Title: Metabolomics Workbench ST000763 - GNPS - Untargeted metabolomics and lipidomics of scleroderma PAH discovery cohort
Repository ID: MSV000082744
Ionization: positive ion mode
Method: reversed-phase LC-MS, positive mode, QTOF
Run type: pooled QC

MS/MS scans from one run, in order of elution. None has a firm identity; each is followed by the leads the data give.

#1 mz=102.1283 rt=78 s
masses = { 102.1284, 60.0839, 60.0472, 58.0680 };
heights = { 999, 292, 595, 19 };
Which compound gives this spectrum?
Ion formula probably C6H16N+.

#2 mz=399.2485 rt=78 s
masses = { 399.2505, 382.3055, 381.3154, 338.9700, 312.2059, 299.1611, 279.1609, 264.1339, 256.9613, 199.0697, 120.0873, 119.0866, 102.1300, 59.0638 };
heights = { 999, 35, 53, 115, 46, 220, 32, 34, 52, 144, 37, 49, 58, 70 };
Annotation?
Fragments: 299.1611 C12H28O6P+, 119.0866 C9H11+. Tentatively Tri(butoxyethyl)phosphate, CCCCOCCOP(=O)(OCCOCCCC)OCCOCCCC (C18H39O7P, [M+H]+).

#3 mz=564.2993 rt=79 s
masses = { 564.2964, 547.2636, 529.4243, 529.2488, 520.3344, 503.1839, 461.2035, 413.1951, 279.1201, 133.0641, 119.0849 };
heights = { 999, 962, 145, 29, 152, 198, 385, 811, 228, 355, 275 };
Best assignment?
Candidate ion formulas, none certain: C30H46NO7S+ (69% of fragment height).

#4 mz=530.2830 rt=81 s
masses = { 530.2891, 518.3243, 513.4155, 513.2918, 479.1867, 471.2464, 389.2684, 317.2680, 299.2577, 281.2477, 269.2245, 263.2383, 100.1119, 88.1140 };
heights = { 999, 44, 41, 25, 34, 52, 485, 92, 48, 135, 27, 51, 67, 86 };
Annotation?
Assigned ions: 389.2684 C24H37O4+, 317.2680 C18H37O4+, 281.2477 C18H33O2+, 100.1119 C6H14N+. Ion formula probably C26H45NO8P+.

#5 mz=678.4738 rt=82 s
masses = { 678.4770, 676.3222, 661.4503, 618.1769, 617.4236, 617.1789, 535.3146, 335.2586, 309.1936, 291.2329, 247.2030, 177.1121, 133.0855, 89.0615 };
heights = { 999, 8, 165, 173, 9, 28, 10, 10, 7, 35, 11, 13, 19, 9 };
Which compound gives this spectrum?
Precursor loses NH3 to 661.4503. Peaks explained: 661.4503 C35H65O11+, 535.3146 C26H47O11+, 335.2586 C21H35O3+, 291.2329 C19H31O2+, 177.1121 C8H17O4+, 133.0855 C6H13O3+. Ion formula C35H68NO11+; adduct and structure open. (p = 0.96)

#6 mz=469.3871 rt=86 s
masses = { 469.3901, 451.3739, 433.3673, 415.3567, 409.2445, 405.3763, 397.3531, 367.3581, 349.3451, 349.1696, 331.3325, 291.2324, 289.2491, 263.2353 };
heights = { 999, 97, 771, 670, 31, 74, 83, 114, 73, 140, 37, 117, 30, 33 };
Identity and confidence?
Precursor loses 2 H2O to 433.3673, 3 H2O to 415.3567.

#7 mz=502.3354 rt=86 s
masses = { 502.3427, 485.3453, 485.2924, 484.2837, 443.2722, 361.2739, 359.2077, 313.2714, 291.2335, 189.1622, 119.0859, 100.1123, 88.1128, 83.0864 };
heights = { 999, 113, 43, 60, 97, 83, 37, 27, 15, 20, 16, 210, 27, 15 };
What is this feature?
Low-mass fragments fit 119.0859 C9H11+, 100.1123 C6H14N+, 88.1128 C5H14N+, 83.0864 C6H11+.

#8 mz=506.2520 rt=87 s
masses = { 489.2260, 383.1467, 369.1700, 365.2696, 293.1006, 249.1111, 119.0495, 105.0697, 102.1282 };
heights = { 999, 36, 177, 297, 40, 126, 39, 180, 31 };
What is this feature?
Precursor loses NH3 to 489.2260. Ion formula probably C30H36NO6+. (p = 0.57)

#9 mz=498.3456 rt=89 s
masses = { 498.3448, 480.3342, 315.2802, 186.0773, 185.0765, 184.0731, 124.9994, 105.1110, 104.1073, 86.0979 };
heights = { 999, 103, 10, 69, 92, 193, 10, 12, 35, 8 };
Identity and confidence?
Precursor loses H2O to 480.3342. Ion formula C24H51NO7P+; adduct and structure open. Class: Glycerophospholipids. What was isolated is the M+2 isotope of that ion. (p = 0.92)

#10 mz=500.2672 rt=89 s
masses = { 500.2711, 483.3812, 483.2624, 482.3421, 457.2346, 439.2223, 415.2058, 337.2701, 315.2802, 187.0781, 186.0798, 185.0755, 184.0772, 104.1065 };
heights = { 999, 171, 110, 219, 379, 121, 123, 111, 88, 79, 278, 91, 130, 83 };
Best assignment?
Low-mass fragments fit 104.1065 C5H14NO+. Commonly read as 104.1065 (choline), though other structures fit.

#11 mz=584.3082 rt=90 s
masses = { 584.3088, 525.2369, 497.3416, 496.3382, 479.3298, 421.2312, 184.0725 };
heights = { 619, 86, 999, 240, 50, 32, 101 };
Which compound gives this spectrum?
Tentatively the lipid LPC 20:3 (C28H52NO7P, [M+K]+). This ion alone may not settle the call. (p = 0.51)

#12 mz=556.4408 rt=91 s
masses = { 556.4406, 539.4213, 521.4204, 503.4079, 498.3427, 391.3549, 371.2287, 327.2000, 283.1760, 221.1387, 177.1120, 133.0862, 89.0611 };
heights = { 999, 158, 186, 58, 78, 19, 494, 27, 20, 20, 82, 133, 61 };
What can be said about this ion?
Assigned ions: 371.2287 C16H35O9+, 327.2000 C14H31O8+, 283.1760 C12H27O7+, 221.1387 C10H21O5+, 177.1120 C8H17O4+, 133.0862 C6H13O3+. [M+NH4]+ of C28H58O9; a weak lead is Octaethylene glycol monododecyl ether, CCCCCCCCCCCCOCCOCCOCCOCCOCCOCCOCCOCCO or something close to it. (p = 0.60).
Candidates for C28H58O9 [M+NH4]+, with the chance of each: Octaethylene glycol monododecyl ether, CCCCCCCCCCCCOCCOCCOCCOCCOCCOCCOCCOCCO: 0.60 | CCCCCCCCCCC(C)OCCOCCOCCOCCOCCOCCOCCOCCO (in silico): 0.03 | not listed: 0.37

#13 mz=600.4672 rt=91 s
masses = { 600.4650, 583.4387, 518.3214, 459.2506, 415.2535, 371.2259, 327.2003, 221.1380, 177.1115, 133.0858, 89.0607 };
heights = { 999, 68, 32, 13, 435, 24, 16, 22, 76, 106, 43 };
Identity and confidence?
Peaks explained: 415.2535 C18H39O10+, 133.0858 C6H13O3+. [M+NH4]+ of C30H62O10; a weak lead is Polidocanol, CCCCCCCCCCCCOCCOCCOCCOCCOCCOCCOCCOCCOCCO or something close to it. (p = 0.65).
Candidates for C30H62O10 [M+NH4]+, with the chance of each: Polidocanol, CCCCCCCCCCCCOCCOCCOCCOCCOCCOCCOCCOCCOCCO: 0.65 | CCCCCCCCCCC(C)OCCOCCOCCOCCOCCOCCOCCOCCOCCO (in silico): 0.03 | not listed: 0.32

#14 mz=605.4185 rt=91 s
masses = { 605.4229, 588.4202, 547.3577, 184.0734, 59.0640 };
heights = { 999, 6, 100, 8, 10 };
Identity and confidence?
Ion formula C30H62NaO10+; adduct and structure open. This ion alone may not settle the call.

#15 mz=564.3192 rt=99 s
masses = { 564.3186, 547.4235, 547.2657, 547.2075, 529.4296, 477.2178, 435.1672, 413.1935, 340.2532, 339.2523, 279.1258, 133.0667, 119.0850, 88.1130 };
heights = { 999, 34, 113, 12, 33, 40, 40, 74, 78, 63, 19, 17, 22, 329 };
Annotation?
Low-mass fragments fit 119.0850 C9H11+, 88.1130 C5H14N+.

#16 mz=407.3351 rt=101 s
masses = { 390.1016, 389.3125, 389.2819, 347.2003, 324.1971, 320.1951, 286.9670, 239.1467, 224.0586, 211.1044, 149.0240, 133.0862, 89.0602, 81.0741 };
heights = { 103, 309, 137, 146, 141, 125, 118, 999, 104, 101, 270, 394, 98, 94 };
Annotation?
Ion formula probably C22H47O6+.

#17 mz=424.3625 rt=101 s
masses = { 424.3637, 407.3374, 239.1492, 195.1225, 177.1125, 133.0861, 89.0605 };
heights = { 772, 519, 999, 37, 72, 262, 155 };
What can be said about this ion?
Precursor loses NH3 to 407.3374. Likely Laureth-5, CCCCCCCCCCCCOCCOCCOCCOCCOCCO or a close isomer (C22H46O6, [M+NH4]+). (p = 0.78).
Candidates for C22H46O6 [M+NH4]+, with the chance of each: Laureth-5, CCCCCCCCCCCCOCCOCCOCCOCCOCCO: 0.78 | CCCCCCCCCCC(C)OCCOCCOCCOCCOCCO: 0.04 | not listed: 0.18

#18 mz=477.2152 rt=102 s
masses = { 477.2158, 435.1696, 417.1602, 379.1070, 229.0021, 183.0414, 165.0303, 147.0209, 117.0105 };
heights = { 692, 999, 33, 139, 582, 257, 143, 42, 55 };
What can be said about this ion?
Precursor loses C3H6 to 435.1696. Assigned ions: 435.1696 C19H33O7P2+, 229.0021 C5H11O6P2+. Ion formula probably C22H39O7P2+. (p = 0.74)

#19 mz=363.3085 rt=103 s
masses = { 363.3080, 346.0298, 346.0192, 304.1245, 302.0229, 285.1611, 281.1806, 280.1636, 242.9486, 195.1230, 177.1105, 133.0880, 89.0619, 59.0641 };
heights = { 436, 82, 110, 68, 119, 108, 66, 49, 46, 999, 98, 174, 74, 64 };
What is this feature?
[M+H]+ of C20H42O5; a weak lead is 3,6,9,12-Tetraoxatetracosan-1-ol, CCCCCCCCCCCCOCCOCCOCCOCCO or something close to it. A better scan would help confirm this. (p = 0.57).
Candidates for C20H42O5 [M+H]+, with the chance of each: 3,6,9,12-Tetraoxatetracosan-1-ol, CCCCCCCCCCCCOCCOCCOCCOCCO: 0.33 | 2-[2-[2-(2-dodecan-5-yloxyethoxy)ethoxy]ethoxy]ethanol, CCCCCCCC(CCCC)OCCOCCOCCOCCO: 0.05 | 2-[2-[2-[2-(3-methylundecoxy)ethoxy]ethoxy]ethoxy]ethanol, CCCCCCCCC(C)CCOCCOCCOCCOCCO: 0.04 | 2-[2-[2-[2-(2-methylundecoxy)ethoxy]ethoxy]ethoxy]ethanol, CCCCCCCCCC(C)COCCOCCOCCOCCO: 0.04 | 2-[2-[2-[2-(4-methylundecoxy)ethoxy]ethoxy]ethoxy]ethanol, CCCCCCCC(C)CCCOCCOCCOCCOCCO: 0.03 | not listed: 0.51

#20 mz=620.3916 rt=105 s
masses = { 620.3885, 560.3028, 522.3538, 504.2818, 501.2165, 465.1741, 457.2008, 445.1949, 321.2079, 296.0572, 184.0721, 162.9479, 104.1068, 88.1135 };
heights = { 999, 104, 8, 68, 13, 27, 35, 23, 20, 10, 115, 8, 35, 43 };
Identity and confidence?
Main product ions: 522.3538 C26H53NO7P+, 321.2079 C19H29O4+, 184.0721 C5H15NO4P+, 104.1068 C5H14NO+. Ion formula C31H59NO9P+; adduct and structure open.

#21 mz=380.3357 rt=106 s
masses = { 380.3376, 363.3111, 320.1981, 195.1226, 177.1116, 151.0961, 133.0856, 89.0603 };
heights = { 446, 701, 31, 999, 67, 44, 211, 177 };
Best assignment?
Precursor loses NH3 to 363.3111. Main product ions: 363.3111 C20H43O5+, 195.1226 C8H19O5+. Likely 3,6,9,12-Tetraoxatetracosan-1-ol, CCCCCCCCCCCCOCCOCCOCCOCCO or a close isomer (C20H42O5, [M+NH4]+). Class: Organooxygen compounds. (p = 0.79).
Candidates for C20H42O5 [M+NH4]+, with the chance of each: 3,6,9,12-Tetraoxatetracosan-1-ol, CCCCCCCCCCCCOCCOCCOCCOCCO: 0.79 | 2-[2-[2-[2-(3-methylundecoxy)ethoxy]ethoxy]ethoxy]ethanol, CCCCCCCCC(C)CCOCCOCCOCCOCCO: 0.04 | not listed: 0.17

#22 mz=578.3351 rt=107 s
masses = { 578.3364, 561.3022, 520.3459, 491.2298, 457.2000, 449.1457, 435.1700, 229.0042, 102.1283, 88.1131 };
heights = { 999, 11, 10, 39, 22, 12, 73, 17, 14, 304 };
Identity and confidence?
Low-mass fragments fit 88.1131 C5H14N+. Candidate ion formulas, none certain: C28H54NO7P2+ (66% of fragment height).

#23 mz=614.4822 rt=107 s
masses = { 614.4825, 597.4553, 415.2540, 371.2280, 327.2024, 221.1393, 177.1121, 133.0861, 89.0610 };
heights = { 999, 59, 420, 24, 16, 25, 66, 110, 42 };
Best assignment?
Precursor loses NH3 to 597.4553. Ion C31H68NO10+, likely [M+NH4]+ of C31H64O10; structure open. (p = 0.85).
Candidates for C31H64O10 [M+NH4]+, with the chance of each: CCCCCCCCCCCCCOCCOCCOCCOCCOCCOCCOCCOCCOCCO: 0.05 | CCCCCCCC(CCCCC)OCCOCCOCCOCCOCCOCCOCCOCCOCCO: 0.05 | CCCCCCCCCCCC(C)OCCOCCOCCOCCOCCOCCOCCOCCOCCO (in silico): 0.03 | not listed: 0.87

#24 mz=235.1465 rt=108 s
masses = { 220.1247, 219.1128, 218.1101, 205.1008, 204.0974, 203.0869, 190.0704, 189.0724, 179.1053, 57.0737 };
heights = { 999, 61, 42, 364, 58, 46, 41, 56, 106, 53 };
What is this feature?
Ion formula probably C18H19+. May be an in-source fragment. (p = 0.88)

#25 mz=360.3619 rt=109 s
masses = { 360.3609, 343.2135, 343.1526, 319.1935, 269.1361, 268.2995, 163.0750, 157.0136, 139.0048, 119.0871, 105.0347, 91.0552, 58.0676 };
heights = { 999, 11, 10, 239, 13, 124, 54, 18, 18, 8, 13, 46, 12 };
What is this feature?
Main product ions: 268.2995 C18H38N+, 91.0552 C7H7+. Ion formula C25H46N+; adduct and structure open.

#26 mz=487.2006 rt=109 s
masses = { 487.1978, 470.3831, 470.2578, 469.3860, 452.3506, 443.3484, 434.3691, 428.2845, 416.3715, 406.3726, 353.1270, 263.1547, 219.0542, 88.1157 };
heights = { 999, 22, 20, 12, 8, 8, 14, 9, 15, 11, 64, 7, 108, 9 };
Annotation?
Candidate ion formulas, none certain: C32H27N2O3+ (35% of fragment height).

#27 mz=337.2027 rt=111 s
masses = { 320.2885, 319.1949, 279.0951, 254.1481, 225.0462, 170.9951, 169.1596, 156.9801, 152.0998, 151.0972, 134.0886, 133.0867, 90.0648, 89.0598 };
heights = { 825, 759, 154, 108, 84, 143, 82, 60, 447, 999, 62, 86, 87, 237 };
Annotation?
Low-mass fragments fit 169.1596 C11H21O+, 133.0867 C6H13O3+, 89.0598 C4H9O2+. Commonly read as 89.0598 (polyethylene glycol unit), though other structures fit.

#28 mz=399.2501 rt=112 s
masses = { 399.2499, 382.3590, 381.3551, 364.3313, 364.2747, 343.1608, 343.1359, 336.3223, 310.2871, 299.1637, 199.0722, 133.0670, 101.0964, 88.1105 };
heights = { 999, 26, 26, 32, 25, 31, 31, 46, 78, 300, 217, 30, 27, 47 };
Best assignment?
Fragments: 299.1637 C12H28O6P+, 199.0722 C6H16O5P+, 101.0964 C6H13O+. Tentatively Tri(butoxyethyl)phosphate, CCCCOCCOP(=O)(OCCOCCCC)OCCOCCCC (C18H39O7P, [M+H]+). (p = 0.58).
Candidates for C18H39O7P [M+H]+, with the chance of each: Tri(butoxyethyl)phosphate, CCCCOCCOP(=O)(OCCOCCCC)OCCOCCCC: 0.76 | tris[1-(2-methylpropoxy)ethyl] phosphate, CC(C)COC(C)OP(=O)(OC(C)OCC(C)C)OC(C)OCC(C)C: 0.06 | not listed: 0.18

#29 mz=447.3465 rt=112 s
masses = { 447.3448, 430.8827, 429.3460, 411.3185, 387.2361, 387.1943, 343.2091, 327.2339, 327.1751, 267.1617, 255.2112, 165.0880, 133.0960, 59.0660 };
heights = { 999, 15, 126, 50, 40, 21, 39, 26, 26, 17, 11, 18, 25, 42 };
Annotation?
Ion formula probably C28H47O4+.
